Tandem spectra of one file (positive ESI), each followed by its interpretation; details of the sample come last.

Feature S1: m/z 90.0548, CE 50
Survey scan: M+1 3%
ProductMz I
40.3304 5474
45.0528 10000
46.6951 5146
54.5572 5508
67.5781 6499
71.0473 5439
Composition C3H8NO2+; not identified further. A better scan would help confirm this. Much of the strong signal is not assigned to this ion. It comes off at 1090 s.

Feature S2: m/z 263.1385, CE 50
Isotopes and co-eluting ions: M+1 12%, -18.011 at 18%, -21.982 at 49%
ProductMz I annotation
57.1272 414
70.0650 10000 C4H8N+
86.0966 605 C5H12N+
186.7902 430
228.4120 2366
Tentative composition C14H19N2O3+. (p = 0.65). It comes off at 1090 s.
Chance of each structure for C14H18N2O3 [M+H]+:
  Prolylyphenylalanine, O=C(O)C(Cc1ccccc1)NC(=O)C1CCCN1 27%
  something else 73%

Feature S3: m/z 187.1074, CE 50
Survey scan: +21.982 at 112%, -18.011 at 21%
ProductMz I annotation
48.9157 1890
70.0650 10000 C4H8N+
86.5571 1885
95.7012 1865
111.0780 1781
133.3568 2065
Likely formula C8H14N2O3 ([M+H]+, ion C8H15N2O3+). Class: Carboxylic acids and derivatives. (p = 0.97). It comes off at 1090 s.
Chance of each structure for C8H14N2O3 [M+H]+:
  Alanyl-proline, CC(N)C(=O)N1CCCC1C(=O)O 8%
  H-pro-ala-oh, CC(NC(=O)C1CCCN1)C(=O)O 6%
  something else 86%

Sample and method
Organism or sample type: Escherichia coli
MS platform: Thermo Orbitrap Exploris 240
Treatment: untreated growth control
Time: 4 h
Strain: clinical isolate
Material: culture supernatant
Dataset: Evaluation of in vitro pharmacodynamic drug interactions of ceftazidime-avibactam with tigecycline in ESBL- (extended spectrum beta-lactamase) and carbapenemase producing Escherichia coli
